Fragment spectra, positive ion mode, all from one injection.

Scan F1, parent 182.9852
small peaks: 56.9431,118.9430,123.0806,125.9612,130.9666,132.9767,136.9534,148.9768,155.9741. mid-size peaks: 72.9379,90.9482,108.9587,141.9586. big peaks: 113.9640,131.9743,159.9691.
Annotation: Reads as inorganic or metal-containing ion. This scan alone may not settle the call. Elutes at 3 s.

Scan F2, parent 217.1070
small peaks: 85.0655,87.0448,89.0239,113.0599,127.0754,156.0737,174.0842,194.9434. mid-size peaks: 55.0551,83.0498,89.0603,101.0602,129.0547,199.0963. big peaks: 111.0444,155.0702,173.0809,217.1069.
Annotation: Neutral losses: C6H10O5 to 55.0551. Tentatively Lactone G (AA-DEG), O=C1CCCCC(=O)OCCOCCO1 or a related isomer (C10H16O5, [M+H]+). Elutes at 3 s.
Chance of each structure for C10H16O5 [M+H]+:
- Lactone G (AA-DEG), O=C1CCCCC(=O)OCCOCCO1 0.42
- other 0.58

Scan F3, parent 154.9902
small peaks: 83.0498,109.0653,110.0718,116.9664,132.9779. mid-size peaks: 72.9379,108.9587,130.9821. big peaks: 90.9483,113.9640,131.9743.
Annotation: Reads as inorganic or metal-containing ion. Elutes at 3 s.

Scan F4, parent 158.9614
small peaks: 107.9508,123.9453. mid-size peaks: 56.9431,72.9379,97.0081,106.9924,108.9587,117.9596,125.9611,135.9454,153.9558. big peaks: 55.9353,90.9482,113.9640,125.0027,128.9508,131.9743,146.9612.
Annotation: Reads as inorganic or metal-containing ion. Elutes at 3 s.

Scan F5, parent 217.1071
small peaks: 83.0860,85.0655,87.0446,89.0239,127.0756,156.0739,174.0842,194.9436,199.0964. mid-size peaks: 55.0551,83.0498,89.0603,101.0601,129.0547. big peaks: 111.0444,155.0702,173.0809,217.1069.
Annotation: Neutral losses: C6H10O5 to 55.0551. Tentatively Lactone G (AA-DEG), O=C1CCCCC(=O)OCCOCCO1 or a related isomer (C10H16O5, [M+H]+). Elutes at 24 s.
Chance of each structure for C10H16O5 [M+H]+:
- Lactone G (AA-DEG), O=C1CCCCC(=O)OCCOCCO1 0.42
- other 0.58

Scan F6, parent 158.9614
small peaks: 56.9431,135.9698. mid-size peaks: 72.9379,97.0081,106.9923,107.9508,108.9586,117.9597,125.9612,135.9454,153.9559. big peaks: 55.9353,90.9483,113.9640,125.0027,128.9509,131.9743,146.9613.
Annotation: Reads as inorganic or metal-containing ion. Elutes at 24 s.

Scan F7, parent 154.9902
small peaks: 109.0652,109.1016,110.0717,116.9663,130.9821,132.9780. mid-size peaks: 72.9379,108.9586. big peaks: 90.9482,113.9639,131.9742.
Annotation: Reads as inorganic or metal-containing ion. Elutes at 35 s.

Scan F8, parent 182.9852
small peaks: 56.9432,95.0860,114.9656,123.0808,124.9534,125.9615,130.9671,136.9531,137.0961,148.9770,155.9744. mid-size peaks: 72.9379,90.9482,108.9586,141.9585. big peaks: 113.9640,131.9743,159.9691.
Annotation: Likely iron adduct ion: FeC5H7N2O2+. This scan alone may not settle the call. Elutes at 44 s.

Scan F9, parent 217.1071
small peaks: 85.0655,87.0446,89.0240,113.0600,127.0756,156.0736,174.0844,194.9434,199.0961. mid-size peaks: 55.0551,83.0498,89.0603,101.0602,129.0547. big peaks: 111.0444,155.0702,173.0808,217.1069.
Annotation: Tentatively Lactone G (AA-DEG), O=C1CCCCC(=O)OCCOCCO1 or a related isomer (C10H16O5, [M+H]+). Elutes at 45 s.
Chance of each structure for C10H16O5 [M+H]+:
- Lactone G (AA-DEG), O=C1CCCCC(=O)OCCOCCO1 0.42
- other 0.58

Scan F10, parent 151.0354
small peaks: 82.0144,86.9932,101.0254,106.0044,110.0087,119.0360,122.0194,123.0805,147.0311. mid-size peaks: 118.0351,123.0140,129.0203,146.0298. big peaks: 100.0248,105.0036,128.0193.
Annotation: Likely magnesium adduct ion: MgC5H7N2O2+. Elutes at 59 s.

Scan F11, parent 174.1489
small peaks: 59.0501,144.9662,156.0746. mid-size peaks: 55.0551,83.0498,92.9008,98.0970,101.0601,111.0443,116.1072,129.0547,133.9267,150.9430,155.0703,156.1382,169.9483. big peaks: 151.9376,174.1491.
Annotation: Neutral losses: H2O to 156.1382. Ion C9H20NO2+, likely [M+H]+ of C9H19NO2; structure open. Elutes at 63 s.

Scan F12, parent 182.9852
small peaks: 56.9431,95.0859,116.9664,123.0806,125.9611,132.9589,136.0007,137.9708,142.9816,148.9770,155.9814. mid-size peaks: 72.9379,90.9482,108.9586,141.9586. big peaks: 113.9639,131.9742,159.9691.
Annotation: Likely iron adduct ion: FeC5H7N2O2+. This scan alone may not settle the call. Elutes at 65 s.

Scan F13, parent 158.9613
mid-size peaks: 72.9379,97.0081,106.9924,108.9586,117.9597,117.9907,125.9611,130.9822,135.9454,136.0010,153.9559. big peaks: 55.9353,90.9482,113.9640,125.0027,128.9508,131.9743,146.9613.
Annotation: Reads as inorganic or metal-containing ion. Elutes at 65 s.

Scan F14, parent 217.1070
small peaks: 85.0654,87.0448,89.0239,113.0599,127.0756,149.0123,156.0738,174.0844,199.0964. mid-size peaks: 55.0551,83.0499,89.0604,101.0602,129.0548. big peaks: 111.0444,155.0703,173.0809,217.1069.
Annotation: Neutral losses: C6H10O5 to 55.0551. Tentatively Lactone G (AA-DEG), O=C1CCCCC(=O)OCCOCCO1 or a related isomer (C10H16O5, [M+H]+). Elutes at 66 s.
Chance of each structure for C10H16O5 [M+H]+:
- Lactone G (AA-DEG), O=C1CCCCC(=O)OCCOCCO1 0.42
- other 0.58

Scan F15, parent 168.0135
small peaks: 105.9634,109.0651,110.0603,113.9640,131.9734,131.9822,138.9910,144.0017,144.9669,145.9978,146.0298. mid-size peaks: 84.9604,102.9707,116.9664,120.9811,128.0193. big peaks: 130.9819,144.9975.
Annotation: Reads as inorganic or metal-containing ion. This scan alone may not settle the call. Elutes at 68 s.

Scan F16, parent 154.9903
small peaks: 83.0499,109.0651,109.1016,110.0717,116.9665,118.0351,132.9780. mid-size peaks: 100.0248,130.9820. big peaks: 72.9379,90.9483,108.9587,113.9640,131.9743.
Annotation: Reads as inorganic or metal-containing ion. Elutes at 71 s.

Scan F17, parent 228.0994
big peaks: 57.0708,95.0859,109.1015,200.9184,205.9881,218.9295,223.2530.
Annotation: Ion formula probably C12H15NNaO2+. This ion alone may not settle the call. Elutes at 73 s.

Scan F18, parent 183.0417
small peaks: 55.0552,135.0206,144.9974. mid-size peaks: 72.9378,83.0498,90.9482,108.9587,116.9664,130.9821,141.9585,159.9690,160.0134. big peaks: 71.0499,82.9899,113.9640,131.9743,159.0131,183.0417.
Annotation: Ion C5H12O5P+, likely [M+H]+ of C5H11O5P; structure open. Some main peaks are unassigned, so the spectrum may be mixed. Elutes at 79 s.

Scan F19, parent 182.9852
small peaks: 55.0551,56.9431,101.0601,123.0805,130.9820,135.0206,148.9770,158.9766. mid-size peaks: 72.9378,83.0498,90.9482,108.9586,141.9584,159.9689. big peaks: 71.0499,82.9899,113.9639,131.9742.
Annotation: Likely iron adduct ion: FeC5H7N2O2+. This scan alone may not settle the call. Elutes at 85 s.

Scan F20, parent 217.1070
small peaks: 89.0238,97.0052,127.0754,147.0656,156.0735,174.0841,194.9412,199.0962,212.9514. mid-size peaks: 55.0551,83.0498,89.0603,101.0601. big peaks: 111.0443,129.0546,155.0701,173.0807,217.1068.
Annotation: Neutral losses: C6H10O5 to 55.0551. Tentatively Lactone G (AA-DEG), O=C1CCCCC(=O)OCCOCCO1 or a related isomer (C10H16O5, [M+H]+). Elutes at 106 s.
Chance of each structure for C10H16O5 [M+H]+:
- Lactone G (AA-DEG), O=C1CCCCC(=O)OCCOCCO1 0.41
- other 0.59

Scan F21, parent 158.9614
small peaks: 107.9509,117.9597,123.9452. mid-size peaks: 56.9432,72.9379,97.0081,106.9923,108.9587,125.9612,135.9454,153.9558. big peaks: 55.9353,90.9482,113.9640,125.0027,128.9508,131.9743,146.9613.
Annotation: Reads as inorganic or metal-containing ion. Elutes at 110 s.

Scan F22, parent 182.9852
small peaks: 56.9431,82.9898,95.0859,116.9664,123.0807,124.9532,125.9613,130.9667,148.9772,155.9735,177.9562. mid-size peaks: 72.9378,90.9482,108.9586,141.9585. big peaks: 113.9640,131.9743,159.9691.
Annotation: Likely iron adduct ion: FeC5H7N2O2+. This scan alone may not settle the call. Elutes at 116 s.

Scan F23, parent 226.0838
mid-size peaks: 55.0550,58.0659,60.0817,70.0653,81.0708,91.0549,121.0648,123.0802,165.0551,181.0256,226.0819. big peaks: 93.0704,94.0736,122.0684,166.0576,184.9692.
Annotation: Neutral losses: C2H7N to 181.0256. Low-mass fragments fit 81.0708 C6H9+, 60.0817 C3H10N+, 55.0550 C4H7+. Elutes at 125 s.

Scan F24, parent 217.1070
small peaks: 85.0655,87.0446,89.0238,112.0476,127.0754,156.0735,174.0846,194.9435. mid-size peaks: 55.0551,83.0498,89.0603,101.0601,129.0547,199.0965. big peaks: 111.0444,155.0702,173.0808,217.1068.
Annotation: Tentatively Lactone G (AA-DEG), O=C1CCCCC(=O)OCCOCCO1 or a related isomer (C10H16O5, [M+H]+). Elutes at 127 s.
Chance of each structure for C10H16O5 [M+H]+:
- Lactone G (AA-DEG), O=C1CCCCC(=O)OCCOCCO1 0.42
- other 0.58

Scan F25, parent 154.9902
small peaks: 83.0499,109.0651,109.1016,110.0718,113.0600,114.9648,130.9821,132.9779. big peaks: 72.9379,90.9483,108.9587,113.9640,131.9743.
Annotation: Reads as inorganic or metal-containing ion. Elutes at 135 s.

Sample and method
Source given for the study: environmental samples
Method: laboratory 12
Extract: PPL solid-phase extraction
Data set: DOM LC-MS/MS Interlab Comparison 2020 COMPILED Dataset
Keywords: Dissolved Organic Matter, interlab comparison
